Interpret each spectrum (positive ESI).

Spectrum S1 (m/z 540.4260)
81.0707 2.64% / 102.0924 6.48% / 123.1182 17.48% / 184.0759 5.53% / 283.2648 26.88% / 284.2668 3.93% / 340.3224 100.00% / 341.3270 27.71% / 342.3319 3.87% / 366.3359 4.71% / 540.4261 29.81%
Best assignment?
Likely formula C31H57NO6 ([M+H]+, ion C31H58NO6+). Class: Fatty Acyls. RT = 7.3 min.
Annotated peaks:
  540.4261 precursor
  340.3224 C21H42NO2+
  283.2648 C18H35O2+
  184.0759 C12H10NO+
  123.1182 C9H15+
  102.0924 C5H12NO+
Candidates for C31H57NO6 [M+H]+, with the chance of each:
  CCCCCCCCCCCCCCCC(=O)OCCN1C(C)(C)CC(OC(=O)CCC(=O)O)CC1(C)C (in silico), p=23%
  something else, p=77%

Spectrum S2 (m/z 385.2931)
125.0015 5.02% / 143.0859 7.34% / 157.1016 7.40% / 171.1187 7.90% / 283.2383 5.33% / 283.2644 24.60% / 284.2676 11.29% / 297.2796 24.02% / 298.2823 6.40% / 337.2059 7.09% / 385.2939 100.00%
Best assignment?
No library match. No formula scored well. By mass alone: 171.1187 C13H15+, 157.1016 C12H13+, 143.0859 C11H11+. RT = 7.3 min

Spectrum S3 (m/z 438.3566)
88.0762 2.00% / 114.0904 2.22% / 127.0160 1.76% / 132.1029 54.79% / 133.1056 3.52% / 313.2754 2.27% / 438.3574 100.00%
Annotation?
Likely formula C24H49NO4 ([M+Na]+, ion C24H49NNaO4+). RT = 7.3 min.
Annotated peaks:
  438.3574 precursor
  313.2754 C19H37O3+ loss of C5H12NNaO
  132.1029 C6H14NO2+
Candidates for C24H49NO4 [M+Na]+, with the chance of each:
  CCCCCCCCCCCCCCCCCC(=O)OCCN(CCO)CCO, p=46%
  something else, p=54%

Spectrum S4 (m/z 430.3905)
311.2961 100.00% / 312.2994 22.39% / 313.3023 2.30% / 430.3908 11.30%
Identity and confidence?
Tentatively bis(2-hydroxyethyl)-methyl-(2-octadecanoyloxyethyl)azanium, CCCCCCCCCCCCCCCCCC(=O)OCC[N+](C)(CCO)CCO or a related isomer (C25H52NO4, [M]+). RT = 7.4 min.
Annotated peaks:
  430.3908 precursor
  311.2961 C20H39O2+ loss of C5H13NO2
Candidates, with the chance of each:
  bis(2-hydroxyethyl)-methyl-(2-octadecanoyloxyethyl)azanium, CCCCCCCCCCCCCCCCCC(=O)OCC[N+](C)(CCO)CCO as [M]+, p=62%
  2-(2-prop-2-enoxyethoxy)ethyl octadecanoate, C=CCOCCOCCOC(=O)CCCCCCCCCCCCCCCCC as [M+NH4]+, p=4%
  2-[2-[2-(methylamino)ethoxy]ethoxy]ethyl octadecanoate, CCCCCCCCCCCCCCCCCC(=O)OCCOCCOCCNC as [M+H]+, p=3%
  something else, p=31%

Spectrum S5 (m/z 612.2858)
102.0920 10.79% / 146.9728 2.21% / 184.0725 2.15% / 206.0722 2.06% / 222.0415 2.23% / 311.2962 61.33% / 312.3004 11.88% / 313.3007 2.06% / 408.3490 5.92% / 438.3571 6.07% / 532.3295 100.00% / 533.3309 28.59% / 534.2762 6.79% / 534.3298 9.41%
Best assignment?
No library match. No formula scored well. Mass differences fit SO3 to 532.3295. By mass alone: 102.0920 C5H12NO+. RT = 7.4 min

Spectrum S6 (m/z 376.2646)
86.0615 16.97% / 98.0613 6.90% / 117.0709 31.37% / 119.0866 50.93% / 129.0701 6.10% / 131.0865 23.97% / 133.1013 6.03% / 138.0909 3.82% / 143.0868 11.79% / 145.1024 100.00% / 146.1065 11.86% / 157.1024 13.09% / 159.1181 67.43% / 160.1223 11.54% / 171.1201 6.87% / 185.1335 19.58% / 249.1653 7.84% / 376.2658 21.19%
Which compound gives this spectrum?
Likely formula C26H33NO ([M+H]+, ion C26H34NO+). RT = 7.4 min.
Annotated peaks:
  376.2658 precursor
  249.1653 C19H21+ loss of C7H13NO
  185.1335 C14H17+ loss of C12H17NO
  159.1181 C12H15+
  157.1024 C12H13+
  145.1024 C11H13+
  143.0868 C11H11+
  133.1013 C10H13+
  131.0865 C10H11+
  129.0701 C10H9+
  119.0866 C9H11+
  117.0709 C9H9+
  98.0613 C5H8NO+
  86.0615 C4H8NO+

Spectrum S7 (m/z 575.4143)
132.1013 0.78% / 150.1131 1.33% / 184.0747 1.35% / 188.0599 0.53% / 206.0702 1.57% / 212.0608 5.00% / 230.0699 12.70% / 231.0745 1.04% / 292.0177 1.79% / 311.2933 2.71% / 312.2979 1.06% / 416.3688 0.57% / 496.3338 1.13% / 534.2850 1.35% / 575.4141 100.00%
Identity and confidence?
The ion is C29H60NaO9+. This ion alone may not settle the call. RT = 7.5 min

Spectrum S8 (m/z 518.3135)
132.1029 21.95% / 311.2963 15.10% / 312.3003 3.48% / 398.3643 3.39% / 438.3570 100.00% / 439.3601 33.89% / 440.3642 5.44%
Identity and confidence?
Likely formula C24H49NO7S ([M+Na]+, ion C24H49NNaO7S+). RT = 7.5 min.
Annotated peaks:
  438.3570 C24H49NNaO4+ loss of SO3
  311.2963 C20H39O2+
  132.1029 C6H14NO2+
Candidates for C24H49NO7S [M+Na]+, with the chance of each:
  CCCCCCCCCCCCCCCCCC(=O)OCCN(CCO)CCOS(=O)(=O)O (in silico), p=21%
  something else, p=79%

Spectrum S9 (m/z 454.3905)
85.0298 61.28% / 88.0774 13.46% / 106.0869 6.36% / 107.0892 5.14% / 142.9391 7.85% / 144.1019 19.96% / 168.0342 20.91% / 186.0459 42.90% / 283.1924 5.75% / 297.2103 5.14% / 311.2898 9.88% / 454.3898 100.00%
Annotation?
The ion is C27H52NO4+. RT = 7.6 min

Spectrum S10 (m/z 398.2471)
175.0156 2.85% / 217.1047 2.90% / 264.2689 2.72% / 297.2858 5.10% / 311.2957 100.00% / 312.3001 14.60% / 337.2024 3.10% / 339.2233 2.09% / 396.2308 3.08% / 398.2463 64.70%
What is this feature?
The ion is C26H33NNaO+. This ion alone may not settle the call. Much of the strong signal is not assigned to this ion. RT = 7.6 min

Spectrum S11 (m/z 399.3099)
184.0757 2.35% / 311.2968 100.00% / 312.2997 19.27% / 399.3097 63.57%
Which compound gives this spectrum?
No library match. Candidate ion formulas, none certain: C23H43O5+ 0.15. RT = 7.6 min

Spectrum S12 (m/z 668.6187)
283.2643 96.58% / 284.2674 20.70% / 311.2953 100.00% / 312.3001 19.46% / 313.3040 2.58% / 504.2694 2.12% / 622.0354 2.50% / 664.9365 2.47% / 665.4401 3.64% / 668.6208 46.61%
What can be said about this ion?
Tentative composition C41H82NO5+. RT = 7.7 min.
Annotated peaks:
  668.6208 precursor
  311.2953 C20H39O2+
  283.2643 C18H35O2+

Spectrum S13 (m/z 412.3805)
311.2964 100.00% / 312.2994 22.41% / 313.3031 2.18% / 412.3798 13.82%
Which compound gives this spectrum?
Tentative composition C25H50NO3+. RT = 7.8 min.
Annotated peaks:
  412.3798 precursor
  311.2964 C20H39O2+ loss of C5H11NO
Candidates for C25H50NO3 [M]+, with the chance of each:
  2-(4-methylmorpholin-4-ium-4-yl)ethyl octadecanoate, CCCCCCCCCCCCCCCCCC(=O)OCC[N+]1(C)CCOCC1, p=24%
  something else, p=76%

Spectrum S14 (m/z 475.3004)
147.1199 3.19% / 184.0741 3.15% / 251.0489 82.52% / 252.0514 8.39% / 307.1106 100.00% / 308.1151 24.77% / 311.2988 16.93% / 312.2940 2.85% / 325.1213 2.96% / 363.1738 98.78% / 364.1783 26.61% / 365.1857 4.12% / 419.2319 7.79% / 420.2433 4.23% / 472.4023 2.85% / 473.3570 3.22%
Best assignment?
Likely formula C28H43O4P ([M+H]+, ion C28H44O4P+). Class: Organic phosphoric acids and derivatives. RT = 7.8 min.
Annotated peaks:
  363.1738 C20H28O4P+ loss of C8H16
  307.1106 C16H20O4P+ loss of C12H24
  251.0489 C12H12O4P+
Candidates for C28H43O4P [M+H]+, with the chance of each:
  bis(2,4-ditert-butylphenyl) hydrogen phosphate, CC(C)(C)c1ccc(OP(=O)(O)Oc2ccc(C(C)(C)C)cc2C(C)(C)C)c(C(C)(C)C)c1, p=30%
  bis(2,6-ditert-butylphenyl) hydrogen phosphate, CC(C)(C)c1cccc(C(C)(C)C)c1OP(=O)(O)Oc1c(C(C)(C)C)cccc1C(C)(C)C, p=7%
  CC(C)(C)CC(C)(C)c1ccc(OP(=O)(O)Oc2ccc(C(C)(C)CC(C)(C)C)cc2)cc1, p=4%
  bis(3,5-ditert-butylphenyl) hydrogen phosphate, CC(C)(C)c1cc(OP(=O)(O)Oc2cc(C(C)(C)C)cc(C(C)(C)C)c2)cc(C(C)(C)C)c1, p=3%
  something else, p=56%

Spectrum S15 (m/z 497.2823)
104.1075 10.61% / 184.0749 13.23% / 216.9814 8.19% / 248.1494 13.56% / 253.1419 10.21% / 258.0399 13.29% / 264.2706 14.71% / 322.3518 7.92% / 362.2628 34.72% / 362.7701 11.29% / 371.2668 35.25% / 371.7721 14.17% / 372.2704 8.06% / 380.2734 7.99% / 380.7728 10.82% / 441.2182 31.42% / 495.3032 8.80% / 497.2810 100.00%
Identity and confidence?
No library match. No formula scored well. By mass alone: 104.1075 C5H14NO+. Often a marker: 104.1075 (choline); isomers are possible. RT = 7.8 min

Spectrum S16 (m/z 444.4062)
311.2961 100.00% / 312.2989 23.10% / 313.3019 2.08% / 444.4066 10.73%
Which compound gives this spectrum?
Tentative composition C26H54NO4+. RT = 7.9 min.
Annotated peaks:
  444.4066 precursor
  311.2961 C20H39O2+ loss of C6H15NO2
Candidates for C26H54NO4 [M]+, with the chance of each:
  CCCCCCCCCCCCCCCCCC(=O)OCC[N+](C)(C)CCOCCO (in silico), p=11%
  something else, p=89%

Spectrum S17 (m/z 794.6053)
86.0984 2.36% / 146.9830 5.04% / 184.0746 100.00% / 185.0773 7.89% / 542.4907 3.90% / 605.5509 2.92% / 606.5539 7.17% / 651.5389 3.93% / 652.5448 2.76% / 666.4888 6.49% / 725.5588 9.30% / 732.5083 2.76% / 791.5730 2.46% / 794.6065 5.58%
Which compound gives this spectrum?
Likely formula C46H84NO7P ([M+H]+, ion C46H85NO7P+). Class: Glycerophospholipids. This scan alone may not settle the call. RT = 8.3 min.
Annotated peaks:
  794.6065 precursor
  666.4888 C38H69NO6P+ loss of C8H16O
  184.0746 C5H15NO4P+

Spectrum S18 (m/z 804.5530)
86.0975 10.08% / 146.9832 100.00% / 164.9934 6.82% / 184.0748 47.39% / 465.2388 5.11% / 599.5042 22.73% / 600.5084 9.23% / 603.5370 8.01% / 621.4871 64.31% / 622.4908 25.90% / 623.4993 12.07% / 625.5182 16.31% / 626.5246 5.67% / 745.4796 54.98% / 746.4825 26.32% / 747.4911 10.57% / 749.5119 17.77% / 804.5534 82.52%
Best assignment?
Tentatively the lipid PC 36:4 (C44H80NO8P, [M+Na]+). RT = 8.3 min.
Annotated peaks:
  804.5534 precursor
  749.5119 C41H75NaO8P+ loss of C3H5N
  745.4796 C41H71NaO8P+ loss of C3H9N
  164.9934 C2H7NaO5P+
  146.9832 C2H5NaO4P+
  86.0975 C5H12N+

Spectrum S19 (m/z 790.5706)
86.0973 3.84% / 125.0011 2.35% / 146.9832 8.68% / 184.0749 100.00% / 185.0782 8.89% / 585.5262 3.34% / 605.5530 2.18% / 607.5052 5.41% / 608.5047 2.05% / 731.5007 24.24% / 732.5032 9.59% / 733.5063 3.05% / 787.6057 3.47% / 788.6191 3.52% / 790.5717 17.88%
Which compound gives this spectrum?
Tentative composition C44H82NNaO7P+. Class: Glycerophospholipids. RT = 8.4 min.
Annotated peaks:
  790.5717 precursor
  731.5007 C41H73NaO7P+ loss of C3H9N
  146.9832 C2H5NaO4P+

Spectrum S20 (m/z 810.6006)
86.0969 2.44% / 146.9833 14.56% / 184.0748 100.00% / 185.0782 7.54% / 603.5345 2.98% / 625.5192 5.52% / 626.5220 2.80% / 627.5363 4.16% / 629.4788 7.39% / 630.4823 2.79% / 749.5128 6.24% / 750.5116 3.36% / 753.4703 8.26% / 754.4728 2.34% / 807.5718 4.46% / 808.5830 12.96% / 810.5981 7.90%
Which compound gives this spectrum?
Probably PC 38:4, C46H84NO8P, as [M+H]+. This scan alone may not settle the call. RT = 8.5 min.
Annotated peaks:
  810.5981 precursor
  627.5363 C41H71O4+ loss of C5H14NO4P
  625.5192 C34H74O7P+ loss of C12H11NO
  184.0748 C5H15NO4P+

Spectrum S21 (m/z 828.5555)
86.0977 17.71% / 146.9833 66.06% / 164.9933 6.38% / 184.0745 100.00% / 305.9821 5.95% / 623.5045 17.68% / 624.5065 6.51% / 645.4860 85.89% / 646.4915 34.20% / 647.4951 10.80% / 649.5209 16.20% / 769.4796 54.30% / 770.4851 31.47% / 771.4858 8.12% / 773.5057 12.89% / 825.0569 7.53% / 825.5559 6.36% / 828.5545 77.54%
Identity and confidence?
Tentative composition C46H80NNaO8P+. Class: Glycerophospholipids. RT = 8.5 min.
Annotated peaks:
  828.5545 precursor
  769.4796 C43H71NaO8P+ loss of C3H9N
  164.9933 C2H7NaO5P+
  146.9833 C2H5NaO4P+
  86.0977 C5H12N+

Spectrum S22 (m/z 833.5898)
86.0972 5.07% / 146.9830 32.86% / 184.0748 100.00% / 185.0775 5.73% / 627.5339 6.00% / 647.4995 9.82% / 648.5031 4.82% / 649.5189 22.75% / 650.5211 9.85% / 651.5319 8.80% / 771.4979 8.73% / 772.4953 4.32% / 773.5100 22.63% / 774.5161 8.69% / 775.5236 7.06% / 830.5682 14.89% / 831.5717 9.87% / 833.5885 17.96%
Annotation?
Probably PC 40:7, C48H82NO8P, as [M+H]+. What was isolated is the M+1 isotope of that ion. RT = 8.9 min

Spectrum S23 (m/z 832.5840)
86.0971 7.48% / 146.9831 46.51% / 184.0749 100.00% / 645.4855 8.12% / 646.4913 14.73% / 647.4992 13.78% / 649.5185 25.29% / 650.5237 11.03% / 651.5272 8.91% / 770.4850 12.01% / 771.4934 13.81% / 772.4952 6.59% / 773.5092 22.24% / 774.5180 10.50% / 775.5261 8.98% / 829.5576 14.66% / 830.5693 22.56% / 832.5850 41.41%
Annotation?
Tentative composition C48H83NO8P+. This scan alone may not settle the call. RT = 9.0 min

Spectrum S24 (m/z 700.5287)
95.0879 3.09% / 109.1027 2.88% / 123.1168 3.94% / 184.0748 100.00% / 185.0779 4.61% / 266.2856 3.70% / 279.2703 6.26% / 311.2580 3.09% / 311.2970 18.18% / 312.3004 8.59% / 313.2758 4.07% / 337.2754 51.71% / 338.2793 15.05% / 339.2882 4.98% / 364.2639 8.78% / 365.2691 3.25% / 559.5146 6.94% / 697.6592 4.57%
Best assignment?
Tentative composition C39H75NO7P+. Class: Glycerophospholipids. RT = 9.1 min.
Annotated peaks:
  559.5146 C37H67O3+ loss of C2H8NO4P
  337.2754 C21H37O3+
  313.2758 C19H37O3+
  311.2970 C20H39O2+
  279.2703 C19H35O+
  184.0748 C5H15NO4P+

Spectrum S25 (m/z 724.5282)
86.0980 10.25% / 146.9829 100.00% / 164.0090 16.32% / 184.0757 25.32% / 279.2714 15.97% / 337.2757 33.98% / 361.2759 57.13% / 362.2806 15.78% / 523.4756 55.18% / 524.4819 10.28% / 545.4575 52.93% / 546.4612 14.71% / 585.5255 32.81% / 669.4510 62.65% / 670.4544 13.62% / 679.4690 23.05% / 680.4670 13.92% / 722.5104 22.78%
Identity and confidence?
Tentative composition C41H75NO7P+. RT = 9.2 min

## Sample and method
Species: Mus musculus
Acquired on: impact
Preparation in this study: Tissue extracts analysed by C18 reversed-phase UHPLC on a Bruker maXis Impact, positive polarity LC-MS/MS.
Sample metadata: treatment: Trichomonas colonization; method: C18 RP-UHPLC positive maXis Impact; material: cervix
